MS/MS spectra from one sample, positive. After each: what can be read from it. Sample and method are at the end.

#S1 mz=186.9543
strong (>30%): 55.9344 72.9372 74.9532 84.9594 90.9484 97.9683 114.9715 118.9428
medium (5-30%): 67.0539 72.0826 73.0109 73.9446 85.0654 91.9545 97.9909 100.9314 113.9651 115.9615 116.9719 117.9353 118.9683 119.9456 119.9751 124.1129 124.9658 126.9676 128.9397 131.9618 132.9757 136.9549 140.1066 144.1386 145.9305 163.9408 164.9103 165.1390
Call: Reads as inorganic or metal-containing ion. A better scan would help confirm this. Confidence 0.60. Retention time: 1.4 min.

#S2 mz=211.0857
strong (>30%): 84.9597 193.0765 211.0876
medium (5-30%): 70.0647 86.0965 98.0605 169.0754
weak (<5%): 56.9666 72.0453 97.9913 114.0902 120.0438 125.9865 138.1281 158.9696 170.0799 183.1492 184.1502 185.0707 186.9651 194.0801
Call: Reads as calcium adduct ion (CaC7H18NO2Na+). Confidence 0.53. Retention time: 4.0 min.

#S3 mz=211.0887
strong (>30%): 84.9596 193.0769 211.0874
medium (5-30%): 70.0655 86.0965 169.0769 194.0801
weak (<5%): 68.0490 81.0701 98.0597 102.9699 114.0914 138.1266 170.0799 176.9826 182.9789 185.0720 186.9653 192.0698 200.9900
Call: Fragment formulas: 193.0769 C13H9N2+, 185.0720 C11H9N2O+, 169.0769 C11H9N2+. C13H11N2O+; most likely C13H10N2O as [M+H]+. No structure assigned. Confidence 0.86. Retention time: 3.8 min.

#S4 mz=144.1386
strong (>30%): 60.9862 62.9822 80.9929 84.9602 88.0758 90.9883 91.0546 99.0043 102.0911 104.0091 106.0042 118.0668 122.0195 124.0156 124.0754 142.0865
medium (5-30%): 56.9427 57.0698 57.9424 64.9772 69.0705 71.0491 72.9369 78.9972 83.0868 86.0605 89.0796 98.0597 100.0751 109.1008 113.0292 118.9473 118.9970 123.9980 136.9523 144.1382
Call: Precursor loses H2O + NH3 to 109.1008, C3H6 to 102.0911, C4H8 to 88.0758. Fragment formulas: 102.0911 C5H12NO+, 88.0758 C4H10NO+, 86.0605 C4H8NO+, 83.0868 C6H11+, 71.0491 C4H7O+, 69.0705 C5H9+. C8H18NO+; most likely C8H17NO as [M+H]+. No structure assigned. Some main peaks are unassigned, so the spectrum may be mixed. Retention time: 3.9 min.

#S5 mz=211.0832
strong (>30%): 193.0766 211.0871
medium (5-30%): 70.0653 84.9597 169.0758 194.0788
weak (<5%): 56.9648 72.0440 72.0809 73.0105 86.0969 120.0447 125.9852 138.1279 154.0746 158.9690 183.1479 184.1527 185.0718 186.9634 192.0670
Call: Reads as calcium adduct ion (CaC7H18NO2Na+). Confidence 0.53. Retention time: 1.6 min.

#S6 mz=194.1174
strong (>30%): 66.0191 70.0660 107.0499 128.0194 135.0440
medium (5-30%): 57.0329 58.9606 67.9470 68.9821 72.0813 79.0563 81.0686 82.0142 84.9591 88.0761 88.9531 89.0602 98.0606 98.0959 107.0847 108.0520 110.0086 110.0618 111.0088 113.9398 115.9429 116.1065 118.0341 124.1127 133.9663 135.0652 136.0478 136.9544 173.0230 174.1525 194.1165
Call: Precursor loses C3H9N to 135.0440. Ion formula probably C11H16NO2+. Retention time: 2.5 min.

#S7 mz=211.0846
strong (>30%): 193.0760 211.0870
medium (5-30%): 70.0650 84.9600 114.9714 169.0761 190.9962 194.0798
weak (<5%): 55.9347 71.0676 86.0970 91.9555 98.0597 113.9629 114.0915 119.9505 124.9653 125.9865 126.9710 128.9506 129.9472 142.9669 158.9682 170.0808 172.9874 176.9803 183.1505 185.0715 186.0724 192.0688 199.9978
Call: Reads as calcium adduct ion (CaC7H18NO2Na+). Confidence 0.53. Retention time: 2.7 min.

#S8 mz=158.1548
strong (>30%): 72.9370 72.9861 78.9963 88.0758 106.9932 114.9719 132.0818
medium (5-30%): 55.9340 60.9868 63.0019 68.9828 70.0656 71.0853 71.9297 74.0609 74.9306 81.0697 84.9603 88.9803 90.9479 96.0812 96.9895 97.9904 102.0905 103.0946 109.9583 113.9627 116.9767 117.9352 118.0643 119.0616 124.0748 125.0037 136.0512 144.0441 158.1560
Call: C9H20NO+; most likely C9H19NO as [M+H]+. No structure assigned. Some main peaks are unassigned, so the spectrum may be mixed. Retention time: 1.7 min.

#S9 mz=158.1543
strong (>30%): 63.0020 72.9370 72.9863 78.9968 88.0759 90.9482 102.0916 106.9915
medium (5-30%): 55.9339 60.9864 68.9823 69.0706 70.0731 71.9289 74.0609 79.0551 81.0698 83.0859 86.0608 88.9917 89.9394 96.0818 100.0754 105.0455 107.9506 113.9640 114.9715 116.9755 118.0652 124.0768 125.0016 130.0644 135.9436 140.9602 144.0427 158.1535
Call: Precursor loses C4H8 to 102.0916. C9H20NO+; most likely C9H19NO as [M+H]+. No structure assigned. Some main peaks are unassigned, so the spectrum may be mixed. Retention time: 1.1 min.

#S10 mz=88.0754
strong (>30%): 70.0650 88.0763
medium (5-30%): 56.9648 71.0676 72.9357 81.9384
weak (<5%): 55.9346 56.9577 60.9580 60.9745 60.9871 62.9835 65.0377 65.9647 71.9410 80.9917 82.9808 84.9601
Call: Precursor loses H2O to 70.0650. C4H10NO+; most likely C4H9NO as [M+H]+. No structure assigned. A better scan would help confirm this. Confidence 0.85. Retention time: 2.3 min.

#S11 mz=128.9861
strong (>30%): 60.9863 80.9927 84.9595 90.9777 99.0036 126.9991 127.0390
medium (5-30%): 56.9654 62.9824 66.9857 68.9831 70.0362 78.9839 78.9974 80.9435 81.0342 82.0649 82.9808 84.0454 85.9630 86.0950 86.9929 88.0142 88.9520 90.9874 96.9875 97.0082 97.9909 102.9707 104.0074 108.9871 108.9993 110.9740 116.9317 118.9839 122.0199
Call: Reads as magnesium adduct ion (MgC3H5O2S+). Confidence 0.74. Retention time: 3.6 min.

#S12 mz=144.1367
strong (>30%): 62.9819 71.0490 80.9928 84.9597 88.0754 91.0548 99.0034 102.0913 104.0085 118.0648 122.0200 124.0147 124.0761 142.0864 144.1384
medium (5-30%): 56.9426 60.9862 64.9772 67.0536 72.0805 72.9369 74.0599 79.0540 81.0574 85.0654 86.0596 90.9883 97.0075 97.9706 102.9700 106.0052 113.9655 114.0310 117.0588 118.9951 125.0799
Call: Precursor loses C3H6 to 102.0913, C4H8 to 88.0754. C8H18NO+; most likely C8H17NO as [M+H]+. No structure assigned. Some main peaks are unassigned, so the spectrum may be mixed. Retention time: 1.7 min.

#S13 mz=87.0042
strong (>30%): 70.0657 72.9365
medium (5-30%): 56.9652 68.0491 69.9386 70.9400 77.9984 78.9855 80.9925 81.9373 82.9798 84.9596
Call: Reads as inorganic or metal-containing ion. A better scan would help confirm this. Confidence 0.78. Retention time: 2.8 min.

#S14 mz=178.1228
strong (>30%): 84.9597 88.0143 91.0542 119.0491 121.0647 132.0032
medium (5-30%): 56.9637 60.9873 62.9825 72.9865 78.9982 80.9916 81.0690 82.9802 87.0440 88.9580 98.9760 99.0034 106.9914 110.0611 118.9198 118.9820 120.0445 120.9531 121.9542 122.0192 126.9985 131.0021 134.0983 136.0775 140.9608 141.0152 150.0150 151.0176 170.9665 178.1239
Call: Precursor loses C3H6 to 136.0775, C3H9N to 119.0491, C5H8 to 110.0611. C11H16NO+; most likely C11H15NO as [M+H]+. No structure assigned. Some main peaks are unassigned, so the spectrum may be mixed. Retention time: 2.6 min.

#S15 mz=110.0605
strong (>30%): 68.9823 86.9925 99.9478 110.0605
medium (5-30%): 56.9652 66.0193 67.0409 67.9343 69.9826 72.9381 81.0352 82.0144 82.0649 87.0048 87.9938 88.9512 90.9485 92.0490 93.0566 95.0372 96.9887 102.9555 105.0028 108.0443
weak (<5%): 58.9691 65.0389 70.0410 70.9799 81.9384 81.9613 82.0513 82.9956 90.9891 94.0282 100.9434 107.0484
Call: Precursor loses H2O to 92.0490, CO to 82.0649. Assigned ions: 94.0282 C5H4NO+, 92.0490 C6H6N+, 82.0649 C5H8N+, 81.0352 C5H5O+, 65.0389 C5H5+. Ion formula probably C6H8NO+. Some main peaks are unassigned, so the spectrum may be mixed. Retention time: 1.0 min.

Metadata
Acquired on: maXis
Run type: blank
Data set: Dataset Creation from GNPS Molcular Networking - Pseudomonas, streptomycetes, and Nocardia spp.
